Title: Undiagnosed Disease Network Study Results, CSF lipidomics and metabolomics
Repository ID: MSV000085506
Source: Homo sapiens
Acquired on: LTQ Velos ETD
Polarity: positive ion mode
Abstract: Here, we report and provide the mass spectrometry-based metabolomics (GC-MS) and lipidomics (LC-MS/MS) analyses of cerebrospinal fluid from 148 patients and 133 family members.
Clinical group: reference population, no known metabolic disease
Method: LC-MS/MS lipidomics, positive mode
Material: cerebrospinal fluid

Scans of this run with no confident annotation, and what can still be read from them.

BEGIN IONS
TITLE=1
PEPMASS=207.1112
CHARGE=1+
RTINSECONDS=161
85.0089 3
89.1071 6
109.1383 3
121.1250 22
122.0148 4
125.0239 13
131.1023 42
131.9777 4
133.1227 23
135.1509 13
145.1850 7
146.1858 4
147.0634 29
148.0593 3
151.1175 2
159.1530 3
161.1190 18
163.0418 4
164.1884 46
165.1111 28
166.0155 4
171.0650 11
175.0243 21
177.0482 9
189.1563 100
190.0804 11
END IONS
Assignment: Small ions: 133.1227 C7H17O2+, 89.1071 C4H13N2+.

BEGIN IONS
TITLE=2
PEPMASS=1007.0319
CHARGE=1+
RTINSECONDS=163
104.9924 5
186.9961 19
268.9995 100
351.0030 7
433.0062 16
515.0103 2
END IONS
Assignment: Reads as salt cluster ion (C24H36O24Na13+).

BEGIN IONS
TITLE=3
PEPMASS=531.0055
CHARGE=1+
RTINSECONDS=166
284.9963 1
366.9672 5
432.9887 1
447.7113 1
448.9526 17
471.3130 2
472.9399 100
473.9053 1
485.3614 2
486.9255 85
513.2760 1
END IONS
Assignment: Reads as inorganic or metal-containing ion. This scan alone may not settle the call.

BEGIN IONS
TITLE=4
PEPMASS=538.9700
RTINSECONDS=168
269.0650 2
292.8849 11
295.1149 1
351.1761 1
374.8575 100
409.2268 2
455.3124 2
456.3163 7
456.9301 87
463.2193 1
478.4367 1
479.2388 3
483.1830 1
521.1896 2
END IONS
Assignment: Reads as inorganic or metal-containing ion. This scan alone may not settle the call.

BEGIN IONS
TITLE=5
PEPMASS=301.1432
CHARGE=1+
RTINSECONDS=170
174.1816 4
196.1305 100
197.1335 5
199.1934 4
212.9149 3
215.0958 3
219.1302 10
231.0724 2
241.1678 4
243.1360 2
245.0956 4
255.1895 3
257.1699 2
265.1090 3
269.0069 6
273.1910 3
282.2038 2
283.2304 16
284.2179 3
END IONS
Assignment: Tentative composition C16H22NaO4+. Another ion of the same compound would help confirm this.

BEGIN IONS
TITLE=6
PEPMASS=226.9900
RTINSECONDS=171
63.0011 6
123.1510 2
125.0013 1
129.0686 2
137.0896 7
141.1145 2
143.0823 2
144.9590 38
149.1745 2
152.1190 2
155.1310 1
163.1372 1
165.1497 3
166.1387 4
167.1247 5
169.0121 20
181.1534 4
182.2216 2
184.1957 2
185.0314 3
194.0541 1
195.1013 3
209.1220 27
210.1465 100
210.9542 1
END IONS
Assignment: Reads as inorganic or metal-containing ion. This scan alone may not settle the call.

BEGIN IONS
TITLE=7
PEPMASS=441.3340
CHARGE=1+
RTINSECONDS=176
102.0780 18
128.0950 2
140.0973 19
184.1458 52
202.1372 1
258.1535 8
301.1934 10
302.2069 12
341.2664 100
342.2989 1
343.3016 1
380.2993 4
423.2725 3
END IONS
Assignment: Tentative composition C24H45N2O5+. This scan alone may not settle the call.

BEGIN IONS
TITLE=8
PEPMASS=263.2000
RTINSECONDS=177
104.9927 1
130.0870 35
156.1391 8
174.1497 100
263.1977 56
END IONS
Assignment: Tentative composition C12H27N2O4+.
Fragment ions: 130.0870: C6H12NO2+ | 156.1391: C9H18NO+ | 174.1497: C9H20NO2+ (C3H7NO2 lost) | 263.1977: C12H27N2O4+ (precursor)
Ranked candidates for C12H26N2O4 [M+H]+: 1,4,10,13-Tetraoxa-7,16-diazacyclooctadecane, C1COCCOCCNCCOCCOCCN1 (0.13) | something else (0.87)
